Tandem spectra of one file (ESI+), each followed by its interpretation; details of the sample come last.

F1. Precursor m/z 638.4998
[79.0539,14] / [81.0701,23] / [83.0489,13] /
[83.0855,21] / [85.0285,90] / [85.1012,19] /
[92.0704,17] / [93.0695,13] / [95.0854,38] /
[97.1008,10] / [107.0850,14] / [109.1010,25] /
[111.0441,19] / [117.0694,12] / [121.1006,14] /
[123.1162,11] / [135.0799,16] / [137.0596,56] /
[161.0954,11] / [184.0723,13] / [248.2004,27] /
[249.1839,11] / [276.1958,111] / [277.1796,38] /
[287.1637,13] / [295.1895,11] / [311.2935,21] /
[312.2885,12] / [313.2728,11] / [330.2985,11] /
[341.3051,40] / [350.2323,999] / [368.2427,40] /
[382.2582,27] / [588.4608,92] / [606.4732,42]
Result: Tentative composition C37H68NO7+. RT 9.1 min.
Annotated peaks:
606.4732: C36H64NO6+
588.4608: C36H62NO5+
350.2323: C20H32NO4+
341.3051: C21H41O3+
276.1958: C17H26NO2+
137.0596: C8H9O2+
85.0285: C4H5O2+

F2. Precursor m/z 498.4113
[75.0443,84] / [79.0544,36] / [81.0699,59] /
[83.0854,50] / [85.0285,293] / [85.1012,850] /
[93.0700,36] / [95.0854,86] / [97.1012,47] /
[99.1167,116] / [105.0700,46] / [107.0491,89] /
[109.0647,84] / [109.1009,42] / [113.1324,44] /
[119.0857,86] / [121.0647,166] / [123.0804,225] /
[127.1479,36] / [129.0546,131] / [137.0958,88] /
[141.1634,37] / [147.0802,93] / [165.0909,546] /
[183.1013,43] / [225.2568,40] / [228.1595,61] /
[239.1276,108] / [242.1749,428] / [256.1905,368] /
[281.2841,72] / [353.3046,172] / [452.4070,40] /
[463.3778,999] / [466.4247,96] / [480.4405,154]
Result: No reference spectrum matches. No confident formula. Low-mass fragments fit 119.0857 C9H11+, 99.1167 C7H15+, 95.0854 C7H11+, 85.1012 C6H13+, 85.0285 C4H5O2+, 83.0854 C6H11+, 81.0699 C6H9+, 75.0443 C3H7O2+. RT 9.1 min.

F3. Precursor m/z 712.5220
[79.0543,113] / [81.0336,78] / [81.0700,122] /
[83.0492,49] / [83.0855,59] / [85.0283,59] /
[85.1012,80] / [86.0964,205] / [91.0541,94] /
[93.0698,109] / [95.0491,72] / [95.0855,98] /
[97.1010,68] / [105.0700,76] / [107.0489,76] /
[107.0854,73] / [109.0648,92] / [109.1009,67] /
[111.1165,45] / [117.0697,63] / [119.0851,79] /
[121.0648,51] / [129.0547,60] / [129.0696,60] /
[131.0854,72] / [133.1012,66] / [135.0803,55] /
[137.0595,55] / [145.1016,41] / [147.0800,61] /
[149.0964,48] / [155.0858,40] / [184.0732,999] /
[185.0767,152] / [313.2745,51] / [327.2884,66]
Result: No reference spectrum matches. No confident formula. Low-mass fragments fit 133.1012 C10H13+, 131.0854 C10H11+, 129.0696 C10H9+, 119.0851 C9H11+, 117.0697 C9H9+, 109.1009 C8H13+, 107.0854 C8H11+, 105.0700 C8H9+, 97.1010 C7H13+, 95.0855 C7H11+, 93.0698 C7H9+, 91.0541 C7H7+, 86.0964 C5H12N+, 85.1012 C6H13+, 85.0283 C4H5O2+, 83.0855 C6H11+, 81.0700 C6H9+, 79.0543 C6H7+. RT 9.1 min.

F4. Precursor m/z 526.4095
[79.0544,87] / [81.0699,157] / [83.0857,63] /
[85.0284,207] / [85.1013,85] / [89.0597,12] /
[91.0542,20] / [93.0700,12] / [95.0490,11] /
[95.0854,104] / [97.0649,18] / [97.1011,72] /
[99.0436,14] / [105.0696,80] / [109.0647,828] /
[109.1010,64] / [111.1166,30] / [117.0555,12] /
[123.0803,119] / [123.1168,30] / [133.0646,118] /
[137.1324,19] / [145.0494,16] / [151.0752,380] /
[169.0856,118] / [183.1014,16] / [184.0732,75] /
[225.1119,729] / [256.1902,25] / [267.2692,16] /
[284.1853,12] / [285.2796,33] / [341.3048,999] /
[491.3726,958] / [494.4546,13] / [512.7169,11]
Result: Tentative composition C30H56NO6+. RT 9.2 min.
Annotated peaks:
491.3726: C30H51O5+
341.3048: C21H41O3+
225.1119: C12H17O4+
169.0856: C9H13O3+
151.0752: C9H11O2+
133.0646: C9H9O+
123.0803: C8H11O+
109.1010: C8H13+
109.0647: C7H9O+
105.0696: C8H9+
97.1011: C7H13+
95.0854: C7H11+
85.1013: C6H13+
85.0284: C4H5O2+
83.0857: C6H11+
81.0699: C6H9+
79.0544: C6H7+

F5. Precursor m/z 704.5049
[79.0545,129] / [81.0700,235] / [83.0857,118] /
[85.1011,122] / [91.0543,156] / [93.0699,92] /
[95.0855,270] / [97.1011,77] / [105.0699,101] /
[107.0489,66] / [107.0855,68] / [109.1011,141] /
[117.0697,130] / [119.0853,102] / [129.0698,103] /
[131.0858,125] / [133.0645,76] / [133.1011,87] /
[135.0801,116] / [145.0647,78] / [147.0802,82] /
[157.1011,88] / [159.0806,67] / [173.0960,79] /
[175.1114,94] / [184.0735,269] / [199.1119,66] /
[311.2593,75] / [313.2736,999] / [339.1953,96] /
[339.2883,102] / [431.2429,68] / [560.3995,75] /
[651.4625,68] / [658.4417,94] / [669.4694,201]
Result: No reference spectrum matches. Tentative formulas, best first: C41H70NO8+, score 0.19. Losses from the precursor: H2O + NH3 to 669.4694. Low-mass fragments fit 157.1011 C12H13+, 133.1011 C10H13+, 131.0858 C10H11+, 129.0698 C10H9+, 119.0853 C9H11+, 117.0697 C9H9+, 109.1011 C8H13+, 107.0855 C8H11+, 105.0699 C8H9+, 97.1011 C7H13+, 95.0855 C7H11+, 93.0699 C7H9+, 91.0543 C7H7+, 85.1011 C6H13+, 83.0857 C6H11+, 81.0700 C6H9+, 79.0545 C6H7+. Commonly read as 91.0543 (benzyl or tropylium), though other structures fit. RT 9.2 min.

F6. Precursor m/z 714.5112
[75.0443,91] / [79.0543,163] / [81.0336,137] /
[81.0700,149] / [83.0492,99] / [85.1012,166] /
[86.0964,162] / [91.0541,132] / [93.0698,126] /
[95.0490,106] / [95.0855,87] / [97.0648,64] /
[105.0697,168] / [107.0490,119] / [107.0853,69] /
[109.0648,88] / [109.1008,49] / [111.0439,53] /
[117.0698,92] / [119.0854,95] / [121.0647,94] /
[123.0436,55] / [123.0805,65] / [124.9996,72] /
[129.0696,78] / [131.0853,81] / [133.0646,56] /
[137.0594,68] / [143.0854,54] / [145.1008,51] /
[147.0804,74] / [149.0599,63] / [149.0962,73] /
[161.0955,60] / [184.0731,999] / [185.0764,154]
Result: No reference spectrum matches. No confident formula. Low-mass fragments fit 145.1008 C11H13+, 143.0854 C11H11+, 131.0853 C10H11+, 129.0696 C10H9+, 119.0854 C9H11+, 117.0698 C9H9+, 107.0853 C8H11+, 105.0697 C8H9+, 95.0855 C7H11+, 93.0698 C7H9+, 91.0541 C7H7+, 86.0964 C5H12N+, 85.1012 C6H13+, 81.0700 C6H9+, 79.0543 C6H7+, 75.0443 C3H7O2+. RT 9.2 min.

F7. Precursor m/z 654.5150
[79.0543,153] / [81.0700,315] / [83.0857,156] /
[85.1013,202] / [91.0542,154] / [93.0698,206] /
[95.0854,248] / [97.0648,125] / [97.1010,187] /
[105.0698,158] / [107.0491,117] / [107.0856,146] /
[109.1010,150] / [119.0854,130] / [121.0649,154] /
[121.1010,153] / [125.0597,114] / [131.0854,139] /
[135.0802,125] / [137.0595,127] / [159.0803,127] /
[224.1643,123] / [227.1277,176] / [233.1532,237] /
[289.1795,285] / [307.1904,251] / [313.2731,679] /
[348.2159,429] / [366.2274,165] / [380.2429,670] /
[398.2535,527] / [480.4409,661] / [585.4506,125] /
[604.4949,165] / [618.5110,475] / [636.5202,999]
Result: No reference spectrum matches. No confident formula. Low-mass fragments fit 131.0854 C10H11+, 121.1010 C9H13+, 119.0854 C9H11+, 109.1010 C8H13+, 107.0856 C8H11+, 105.0698 C8H9+, 97.1010 C7H13+, 95.0854 C7H11+, 93.0698 C7H9+, 91.0542 C7H7+, 85.1013 C6H13+, 83.0857 C6H11+, 81.0700 C6H9+, 79.0543 C6H7+. Commonly read as 91.0542 (benzyl or tropylium), though other structures fit. RT 9.2 min.

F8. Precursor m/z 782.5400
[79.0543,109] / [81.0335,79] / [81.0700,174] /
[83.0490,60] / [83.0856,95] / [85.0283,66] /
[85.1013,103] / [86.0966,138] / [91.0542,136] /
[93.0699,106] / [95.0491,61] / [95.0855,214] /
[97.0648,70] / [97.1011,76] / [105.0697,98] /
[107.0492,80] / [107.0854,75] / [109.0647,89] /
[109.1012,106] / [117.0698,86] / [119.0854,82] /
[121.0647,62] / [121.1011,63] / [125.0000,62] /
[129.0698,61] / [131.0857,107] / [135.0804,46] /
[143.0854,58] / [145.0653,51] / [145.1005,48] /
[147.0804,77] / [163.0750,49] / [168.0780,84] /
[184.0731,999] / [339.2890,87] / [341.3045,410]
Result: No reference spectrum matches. No confident formula. Low-mass fragments fit 143.0854 C11H11+, 131.0857 C10H11+, 129.0698 C10H9+, 121.1011 C9H13+, 119.0854 C9H11+, 117.0698 C9H9+, 109.1012 C8H13+, 107.0854 C8H11+, 105.0697 C8H9+, 97.1011 C7H13+, 95.0855 C7H11+, 93.0699 C7H9+, 91.0542 C7H7+, 86.0966 C5H12N+, 85.1013 C6H13+, 85.0283 C4H5O2+, 83.0856 C6H11+, 81.0700 C6H9+, 79.0543 C6H7+. RT 9.3 min.

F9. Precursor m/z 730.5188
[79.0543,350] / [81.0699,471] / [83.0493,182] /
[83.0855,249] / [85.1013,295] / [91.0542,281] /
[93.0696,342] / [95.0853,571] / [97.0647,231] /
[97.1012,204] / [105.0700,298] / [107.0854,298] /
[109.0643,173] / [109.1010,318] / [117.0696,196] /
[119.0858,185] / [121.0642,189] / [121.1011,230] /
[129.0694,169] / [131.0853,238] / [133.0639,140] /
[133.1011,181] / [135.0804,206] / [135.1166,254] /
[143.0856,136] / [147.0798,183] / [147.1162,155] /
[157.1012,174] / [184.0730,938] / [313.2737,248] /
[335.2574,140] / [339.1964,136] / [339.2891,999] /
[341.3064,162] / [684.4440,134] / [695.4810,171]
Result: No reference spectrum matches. No confident formula. Losses from the precursor: H2O + NH3 to 695.4810. Low-mass fragments fit 157.1012 C12H13+, 147.1162 C11H15+, 143.0856 C11H11+, 135.1166 C10H15+, 133.1011 C10H13+, 131.0853 C10H11+, 129.0694 C10H9+, 121.1011 C9H13+, 119.0858 C9H11+, 117.0696 C9H9+, 109.1010 C8H13+, 107.0854 C8H11+, 105.0700 C8H9+, 97.1012 C7H13+, 95.0853 C7H11+, 93.0696 C7H9+, 91.0542 C7H7+, 85.1013 C6H13+, 83.0855 C6H11+, 83.0493 C5H7O+, 81.0699 C6H9+, 79.0543 C6H7+. Commonly read as 91.0542 (benzyl or tropylium), though other structures fit. RT 9.3 min.

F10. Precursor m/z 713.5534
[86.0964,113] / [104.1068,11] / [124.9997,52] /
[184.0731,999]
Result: Tentative composition C40H78N2O6P+. RT 9.3 min.
Annotated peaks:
124.9997: C2H6O4P+
86.0964: C5H12N+

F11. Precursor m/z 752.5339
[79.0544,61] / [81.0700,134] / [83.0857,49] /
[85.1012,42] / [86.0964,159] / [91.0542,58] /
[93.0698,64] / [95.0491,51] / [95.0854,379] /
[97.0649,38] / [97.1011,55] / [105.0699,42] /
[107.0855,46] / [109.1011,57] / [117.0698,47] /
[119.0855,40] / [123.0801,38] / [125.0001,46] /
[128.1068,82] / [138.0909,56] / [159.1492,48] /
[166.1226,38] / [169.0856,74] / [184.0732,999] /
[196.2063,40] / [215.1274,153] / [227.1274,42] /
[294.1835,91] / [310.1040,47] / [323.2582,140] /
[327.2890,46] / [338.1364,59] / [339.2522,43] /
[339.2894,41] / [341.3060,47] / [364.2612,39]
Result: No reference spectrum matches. No confident formula. Low-mass fragments fit 109.1011 C8H13+, 97.1011 C7H13+, 95.0854 C7H11+, 93.0698 C7H9+, 91.0542 C7H7+, 86.0964 C5H12N+, 81.0700 C6H9+, 79.0544 C6H7+. RT 9.4 min.

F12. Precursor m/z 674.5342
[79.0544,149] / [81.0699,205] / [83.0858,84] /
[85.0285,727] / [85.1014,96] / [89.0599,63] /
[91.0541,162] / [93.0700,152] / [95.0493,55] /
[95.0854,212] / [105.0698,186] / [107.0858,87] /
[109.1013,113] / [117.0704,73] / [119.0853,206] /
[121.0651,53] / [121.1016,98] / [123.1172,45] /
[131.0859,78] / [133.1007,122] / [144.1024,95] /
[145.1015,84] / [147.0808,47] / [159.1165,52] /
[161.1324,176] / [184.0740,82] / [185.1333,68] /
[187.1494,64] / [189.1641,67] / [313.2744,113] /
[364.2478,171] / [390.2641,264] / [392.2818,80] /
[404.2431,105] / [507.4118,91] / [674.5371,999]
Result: Tentative composition C41H72NO6+. RT 9.4 min.
Annotated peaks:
674.5371: C41H72NO6+ precursor
404.2431: C23H34NO5+
392.2818: C23H38NO4+
390.2641: C23H36NO4+
364.2478: C21H34NO4+
313.2744: C19H37O3+
189.1641: C14H21+
185.1333: C14H17+
161.1324: C12H17+
159.1165: C12H15+
147.0808: C10H11O+
145.1015: C11H13+
144.1024: C7H14NO2+
133.1007: C10H13+
131.0859: C10H11+
123.1172: C9H15+
121.1016: C9H13+
121.0651: C8H9O+
119.0853: C9H11+
117.0704: C9H9+
109.1013: C8H13+
107.0858: C8H11+
105.0698: C8H9+
95.0854: C7H11+
95.0493: C6H7O+
93.0700: C7H9+
91.0541: C7H7+
85.1014: C6H13+
85.0285: C4H5O2+
83.0858: C6H11+
81.0699: C6H9+
79.0544: C6H7+

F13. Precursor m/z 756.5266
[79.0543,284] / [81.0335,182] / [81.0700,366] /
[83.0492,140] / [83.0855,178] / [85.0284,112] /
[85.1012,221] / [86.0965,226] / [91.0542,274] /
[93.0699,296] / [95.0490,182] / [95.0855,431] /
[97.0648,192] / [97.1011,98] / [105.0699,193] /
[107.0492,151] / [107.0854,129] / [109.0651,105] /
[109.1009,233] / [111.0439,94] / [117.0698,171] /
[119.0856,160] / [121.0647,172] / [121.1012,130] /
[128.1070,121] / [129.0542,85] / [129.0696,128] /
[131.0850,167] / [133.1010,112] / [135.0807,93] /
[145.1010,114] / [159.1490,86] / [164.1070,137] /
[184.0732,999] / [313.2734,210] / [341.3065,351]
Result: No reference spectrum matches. No confident formula. Low-mass fragments fit 145.1010 C11H13+, 135.0807 C9H11O+, 133.1010 C10H13+, 131.0850 C10H11+, 129.0696 C10H9+, 121.1012 C9H13+, 119.0856 C9H11+, 117.0698 C9H9+, 109.1009 C8H13+, 109.0651 C7H9O+, 107.0854 C8H11+, 105.0699 C8H9+, 97.1011 C7H13+, 95.0855 C7H11+, 93.0699 C7H9+, 91.0542 C7H7+, 86.0965 C5H12N+, 85.1012 C6H13+, 85.0284 C4H5O2+, 83.0855 C6H11+, 81.0700 C6H9+, 79.0543 C6H7+. Commonly read as 91.0542 (benzyl or tropylium), though other structures fit. RT 9.4 min.

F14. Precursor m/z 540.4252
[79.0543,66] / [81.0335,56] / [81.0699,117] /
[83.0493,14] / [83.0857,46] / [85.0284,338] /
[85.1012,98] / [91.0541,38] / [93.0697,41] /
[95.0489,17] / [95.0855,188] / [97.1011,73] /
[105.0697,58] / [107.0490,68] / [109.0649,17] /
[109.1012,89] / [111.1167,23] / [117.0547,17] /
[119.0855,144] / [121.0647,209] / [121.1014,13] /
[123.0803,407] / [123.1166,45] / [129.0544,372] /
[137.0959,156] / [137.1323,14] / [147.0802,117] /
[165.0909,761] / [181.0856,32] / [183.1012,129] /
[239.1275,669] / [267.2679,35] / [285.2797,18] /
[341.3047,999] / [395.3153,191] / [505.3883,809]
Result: Tentative composition C31H58NO6+. RT 9.4 min.
Annotated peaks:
505.3883: C31H53O5+
395.3153: C24H43O4+
341.3047: C21H41O3+
239.1275: C13H19O4+
183.1012: C10H15O3+
165.0909: C10H13O2+
147.0802: C10H11O+
137.0959: C9H13O+
129.0544: C6H9O3+
123.1166: C9H15+
123.0803: C8H11O+
121.0647: C8H9O+
119.0855: C9H11+
109.1012: C8H13+
107.0490: C7H7O+
105.0697: C8H9+
97.1011: C7H13+
95.0855: C7H11+
93.0697: C7H9+
85.1012: C6H13+
85.0284: C4H5O2+
83.0857: C6H11+
81.0699: C6H9+
81.0335: C5H5O+
79.0543: C6H7+

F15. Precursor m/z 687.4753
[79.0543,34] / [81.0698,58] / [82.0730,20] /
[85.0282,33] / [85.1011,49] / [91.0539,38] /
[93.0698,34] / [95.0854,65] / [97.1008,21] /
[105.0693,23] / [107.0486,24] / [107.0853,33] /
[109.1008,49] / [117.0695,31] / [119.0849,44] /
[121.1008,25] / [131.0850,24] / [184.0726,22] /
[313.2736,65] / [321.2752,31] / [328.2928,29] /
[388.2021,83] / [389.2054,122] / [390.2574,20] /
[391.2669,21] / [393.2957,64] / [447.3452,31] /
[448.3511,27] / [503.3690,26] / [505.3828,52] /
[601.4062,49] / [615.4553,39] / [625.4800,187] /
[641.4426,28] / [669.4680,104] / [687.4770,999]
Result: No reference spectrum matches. Tentative formulas, best first: C36H67N2O10+, score 0.10. Low-mass fragments fit 131.0850 C10H11+, 121.1008 C9H13+, 119.0849 C9H11+, 117.0695 C9H9+, 109.1008 C8H13+, 107.0853 C8H11+, 105.0693 C8H9+, 97.1008 C7H13+, 95.0854 C7H11+, 93.0698 C7H9+, 91.0539 C7H7+, 85.1011 C6H13+, 85.0282 C4H5O2+, 81.0698 C6H9+, 79.0543 C6H7+. Commonly read as 91.0539 (benzyl or tropylium), though other structures fit. RT 9.4 min.

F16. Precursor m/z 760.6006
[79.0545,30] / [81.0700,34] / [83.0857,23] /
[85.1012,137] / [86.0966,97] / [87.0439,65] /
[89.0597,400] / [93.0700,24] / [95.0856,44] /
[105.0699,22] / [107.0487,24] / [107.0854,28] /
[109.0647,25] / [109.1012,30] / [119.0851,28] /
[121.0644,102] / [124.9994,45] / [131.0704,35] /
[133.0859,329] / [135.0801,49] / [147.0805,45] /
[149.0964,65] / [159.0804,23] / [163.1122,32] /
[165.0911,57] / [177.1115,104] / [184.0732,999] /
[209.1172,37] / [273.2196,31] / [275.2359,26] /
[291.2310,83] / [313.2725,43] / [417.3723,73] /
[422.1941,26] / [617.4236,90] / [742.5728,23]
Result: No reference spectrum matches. No confident formula. Low-mass fragments fit 149.0964 C10H13O+, 89.0597 C4H9O2+, 87.0439 C4H7O2+, 86.0966 C5H12N+, 85.1012 C6H13+. Commonly read as 89.0597 (polyethylene glycol unit), though other structures fit. RT 9.4 min.

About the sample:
Sample origin: Tunicata
MS platform: 6545 Q-TOF LC/MS
Preparation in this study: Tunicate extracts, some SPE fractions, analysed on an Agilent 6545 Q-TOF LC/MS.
Method: Agilent 6545 Q-TOF LC/MS
Material: tunicate
Dataset: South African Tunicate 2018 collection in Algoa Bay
